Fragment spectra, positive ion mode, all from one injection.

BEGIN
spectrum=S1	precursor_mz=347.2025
163.072;100,
164.074;5,
177.088;21,
207.098;5 [C7H15N2O5+],
209.113;6 [C7H17N2O5+],
239.124;68,
240.126;6,
283.150;4,
315.177;15 [C12H23N6O4+],
316.179;2
END
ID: Tentatively COCNc1nc(N(COC)COC)nc(N(COC)COC)n1 (C13H26N6O5, [M+H]+). Class: Triazines. RT = 5.9 min.
Ranked candidates for C13H26N6O5 [M+H]+: COCNc1nc(N(COC)COC)nc(N(COC)COC)n1 (0.69); none of these (0.31)

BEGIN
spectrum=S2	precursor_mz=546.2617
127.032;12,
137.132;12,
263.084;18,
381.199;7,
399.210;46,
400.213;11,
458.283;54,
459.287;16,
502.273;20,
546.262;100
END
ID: Neutral losses: CO2 to 502.273. RT = 6.2 min

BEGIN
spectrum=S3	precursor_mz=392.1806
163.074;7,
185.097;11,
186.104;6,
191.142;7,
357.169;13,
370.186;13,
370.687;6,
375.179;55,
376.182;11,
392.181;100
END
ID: Tentative formulas, best first: C15H32NNaO7P+, score 0.09. RT = 6.2 min

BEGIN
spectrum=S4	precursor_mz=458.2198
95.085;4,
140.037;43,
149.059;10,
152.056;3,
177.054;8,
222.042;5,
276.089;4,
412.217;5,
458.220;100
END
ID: Tentative formulas, best first: C22H36NO7S+, score 0.65. If right, neutral C22H35NO7S, [M+H]+. Under C22H36NO7S+: fragments: 412.217 C21H34NO5S+, 276.089 C11H18NO5S+, 222.042 C7H12NO5S+, 177.054 C10H9O3+, 152.056 C4H10NO5+, 149.059 C9H9O2+, 140.037 C3H10NO3S+, 95.085 C7H11+. Neutral losses: CH2O2 to 412.217. RT = 6.6 min

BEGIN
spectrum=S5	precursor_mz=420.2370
107.085;6 [C8H11+],
119.085;11 [C9H11+],
166.013;7 [C7H4NO4+],
175.148;18 [C13H19+],
177.163;7,
282.111;7,
338.175;11 [C21H24NO3+],
388.212;100 [C22H30NO5+],
389.214;27,
420.238;62 [C23H34NO6+ precursor]
END
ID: Likely formula C23H33NO6 ([M+H]+, ion C23H34NO6+). RT = 6.7 min

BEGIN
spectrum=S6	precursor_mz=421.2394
177.088;100,
178.090;7,
207.099;38,
253.140;5 [C9H21N2O6+],
283.151;64 [C10H23N2O7+],
284.155;7,
359.204;24 [C14H27N6O5+ (piece *CN(COC)c1nc(N(COC)COC)nc(N(COC)COC)n1)],
360.208;6,
388.210;7
END
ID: [M+H]+ of C16H32N6O7, probably COCOCN(COC)c1nc(N(COC)COC)nc(N(COC)COC)n1. Class: Organonitrogen compounds. RT = 6.9 min.
Ranked candidates for C16H32N6O7 [M+H]+: COCOCN(COC)c1nc(N(COC)COC)nc(N(COC)COC)n1 (0.75); none of these (0.25)

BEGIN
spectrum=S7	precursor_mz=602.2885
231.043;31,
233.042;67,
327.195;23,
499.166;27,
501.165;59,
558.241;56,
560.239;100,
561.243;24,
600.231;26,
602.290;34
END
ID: Neutral losses: C3H6 to 560.239. RT = 6.9 min

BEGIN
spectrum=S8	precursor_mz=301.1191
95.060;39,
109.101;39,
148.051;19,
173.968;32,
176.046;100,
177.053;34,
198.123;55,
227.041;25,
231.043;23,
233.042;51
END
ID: Low-mass fragments fit 109.101 C8H13+. RT = 7.0 min

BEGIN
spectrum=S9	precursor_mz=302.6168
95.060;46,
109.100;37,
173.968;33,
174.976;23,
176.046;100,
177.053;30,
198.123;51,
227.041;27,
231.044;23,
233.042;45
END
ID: Low-mass fragments fit 95.060 C5H7N2+. RT = 7.0 min

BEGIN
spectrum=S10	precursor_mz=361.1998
95.085;8 [C7H11+],
137.132;11,
149.059;37 [C9H9O2+],
169.049;6 [C8H9O4+],
171.028;7 [C7H7O5+],
205.049;21 [C11H9O4+],
209.080;8 [C11H13O4+],
237.074;11 [C12H13O5+],
359.222;8,
361.200;100 [C21H29O5+ precursor]
END
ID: Best ion formula, uncertain: C21H29O5+. RT = 7.0 min

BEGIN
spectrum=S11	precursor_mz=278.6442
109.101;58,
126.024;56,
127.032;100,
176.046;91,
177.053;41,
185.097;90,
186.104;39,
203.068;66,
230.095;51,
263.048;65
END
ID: Unknown. RT = 7.1 min

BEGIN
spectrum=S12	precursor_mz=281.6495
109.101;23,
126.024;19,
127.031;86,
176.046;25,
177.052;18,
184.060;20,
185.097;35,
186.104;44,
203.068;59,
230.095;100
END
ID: No annotation. RT = 7.1 min

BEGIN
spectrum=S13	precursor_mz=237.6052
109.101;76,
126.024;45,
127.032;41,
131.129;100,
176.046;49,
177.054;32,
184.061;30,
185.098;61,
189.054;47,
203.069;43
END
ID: Unknown. RT = 7.1 min

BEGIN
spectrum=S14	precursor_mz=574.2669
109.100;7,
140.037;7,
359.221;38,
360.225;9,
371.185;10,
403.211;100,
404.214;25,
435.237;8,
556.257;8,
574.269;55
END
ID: Neutral losses: C8H13NO5 to 371.185. RT = 7.2 min

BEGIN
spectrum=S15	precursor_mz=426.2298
95.085;6 [C7H11+],
109.100;5 [C8H13+],
121.101;5 [C9H13+],
135.116;6 [C10H15+],
166.053;9 [C5H12NO3S+],
191.179;11 [C14H23+],
192.032;42 [C6H10NO4S+],
426.231;100 [C22H36NO5S+ precursor]
END
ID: Best ion formula, uncertain: C22H36NO5S+. RT = 7.2 min

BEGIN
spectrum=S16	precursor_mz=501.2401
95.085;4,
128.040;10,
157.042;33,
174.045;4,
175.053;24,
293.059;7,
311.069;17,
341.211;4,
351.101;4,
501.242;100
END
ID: Tentative formulas, best first: C27H37N2O5S+, score 0.21. Low-mass fragments fit 95.085 C7H11+. RT = 7.2 min

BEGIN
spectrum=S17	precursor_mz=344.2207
95.085;3 [C7H11+],
107.085;1 [C8H11+],
137.132;4,
152.034;1 [C7H6NO3+],
154.049;8 [C7H8NO3+],
192.065;10 [C10H10NO3+],
206.082;2 [C11H12NO3+],
208.096;2 [C11H14NO3+],
220.096;4 [C12H14NO3+],
344.222;100 [C21H30NO3+ precursor]
END
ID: Likely formula C21H29NO3 ([M+H]+, ion C21H30NO3+). RT = 7.2 min

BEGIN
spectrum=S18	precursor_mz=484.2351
137.132;6,
157.043;8,
276.053;25 [C10H14NO6S+],
314.069;10 [C13H16NO6S+],
316.084;12 [C13H18NO6S+],
342.101;5 [C15H20NO6S+],
466.226;100 [C24H36NO6S+],
467.229;27,
468.228;7,
481.339;6
END
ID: Best ion formula, uncertain: C24H38NO7S+. Another ion of the same compound would help confirm this. RT = 7.3 min

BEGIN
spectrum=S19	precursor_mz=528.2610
163.148;8 [C12H19+],
182.081;15 [C9H12NO3+],
276.053;27 [C10H14NO6S+],
304.048;22 [C11H14NO7S+],
306.064;50 [C11H16NO7S+],
307.067;7,
336.075;25 [C12H18NO8S+],
372.111;8 [C16H22NO7S+],
496.237;7 [C25H38NO7S+],
528.263;100 [C26H42NO8S+ precursor]
END
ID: Best ion formula, uncertain: C26H42NO8S+. RT = 7.4 min

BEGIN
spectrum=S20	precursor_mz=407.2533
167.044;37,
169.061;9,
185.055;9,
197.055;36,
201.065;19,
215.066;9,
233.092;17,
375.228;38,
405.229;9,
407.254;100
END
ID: Tentative formulas, best first: C22H35N2O5+, score 0.36. Neutral losses: CH4O to 375.228. RT = 7.5 min

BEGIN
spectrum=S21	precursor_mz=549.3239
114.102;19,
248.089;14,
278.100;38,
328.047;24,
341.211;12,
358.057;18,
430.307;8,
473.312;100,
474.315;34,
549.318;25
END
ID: Low-mass fragments fit 114.102 C5H12N3+. RT = 7.5 min

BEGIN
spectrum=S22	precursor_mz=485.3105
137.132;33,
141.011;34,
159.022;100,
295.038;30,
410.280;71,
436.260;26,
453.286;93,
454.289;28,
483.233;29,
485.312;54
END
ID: Neutral losses: CH4O to 453.286, C2H5NO2 to 410.280. RT = 7.5 min

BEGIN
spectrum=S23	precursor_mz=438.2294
95.085;5 [C7H11+],
107.085;4 [C8H11+],
119.085;4 [C9H11+],
137.132;7,
140.037;49 [C3H10NO3S+],
147.080;3 [C10H11O+],
163.075;4 [C10H11O2+],
175.075;8 [C11H11O2+],
299.201;4 [C20H27O2+],
438.231;100 [C23H36NO5S+ precursor]
END
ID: Likely formula C23H35NO5S ([M+H]+, ion C23H36NO5S+). RT = 7.6 min

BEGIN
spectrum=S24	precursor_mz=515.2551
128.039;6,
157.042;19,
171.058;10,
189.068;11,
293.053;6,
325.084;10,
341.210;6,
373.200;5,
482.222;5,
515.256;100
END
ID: Tentative formulas, best first: C28H39N2O5S+, score 0.15. RT = 7.7 min

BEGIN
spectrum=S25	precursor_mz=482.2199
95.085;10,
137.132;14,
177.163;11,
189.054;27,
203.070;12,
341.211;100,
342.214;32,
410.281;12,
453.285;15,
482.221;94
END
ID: Low-mass fragments fit 95.085 C7H11+. RT = 7.7 min

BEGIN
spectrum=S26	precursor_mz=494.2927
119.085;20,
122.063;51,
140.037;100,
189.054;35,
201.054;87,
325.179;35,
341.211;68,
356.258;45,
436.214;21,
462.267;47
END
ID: Tentative formulas, best first: C27H44NO5S+, score 0.59. Under C27H44NO5S+: fragment formulas: 462.267 C26H40NO4S+, 436.214 C23H34NO5S+, 356.258 C23H34NO2+, 341.211 C22H29O3+, 201.054 C12H9O3+, 189.054 C11H9O3+, 140.037 C3H10NO3S+, 122.063 C4H12NOS+, 119.085 C9H11+. Neutral losses: CH4O to 462.267. RT = 7.7 min

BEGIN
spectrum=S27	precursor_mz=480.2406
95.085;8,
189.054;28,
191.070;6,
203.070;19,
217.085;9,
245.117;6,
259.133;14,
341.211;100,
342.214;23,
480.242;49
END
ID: Low-mass fragments fit 95.085 C7H11+. RT = 7.8 min

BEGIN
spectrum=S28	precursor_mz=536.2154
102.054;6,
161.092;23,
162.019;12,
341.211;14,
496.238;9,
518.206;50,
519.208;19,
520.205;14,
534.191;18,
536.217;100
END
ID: Tentative formulas, best first: C25H35N3O8P+, score 0.36; C30H29F3N3O3+, score 0.25; C30H31N3NaO5+, score 0.10. Neutral losses: H2O to 518.206. Low-mass fragments fit 102.054 C4H8NO2+. RT = 7.8 min

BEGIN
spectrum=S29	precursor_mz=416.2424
95.085;5 [C7H11+],
137.132;7,
189.054;19 [C11H9O3+],
203.070;8 [C12H11O3+],
259.132;7 [C16H19O3+],
337.180;5 [C22H25O3+],
341.211;100 [C22H29O3+],
342.215;23,
386.233;11 [C23H32NO4+],
416.243;4 [C24H34NO5+ precursor]
END
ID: Best ion formula, uncertain: C24H34NO5+. RT = 7.8 min

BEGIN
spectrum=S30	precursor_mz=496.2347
119.085;4 [C9H11+],
140.037;19 [C3H10NO3S+],
189.054;5 [C11H9O3+],
201.054;15 [C12H9O3+],
297.185;4 [C20H25O2+],
325.179;7 [C21H25O3+],
341.211;7 [C22H29O3+],
356.258;14 [C23H34NO2+],
436.215;5 [C23H34NO5S+],
496.237;100 [C25H38NO7S+ precursor]
END
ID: Likely formula C25H37NO7S ([M+H]+, ion C25H38NO7S+). Another ion of the same compound would help confirm this. RT = 7.8 min

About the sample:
Organism or sample type: Ircinia (sponge)
Extract: dichloromethane-methanol (1:1)
Material: frozen sponge tissue
Method: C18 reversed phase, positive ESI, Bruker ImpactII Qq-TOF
Setting: Solomon Islands
Study: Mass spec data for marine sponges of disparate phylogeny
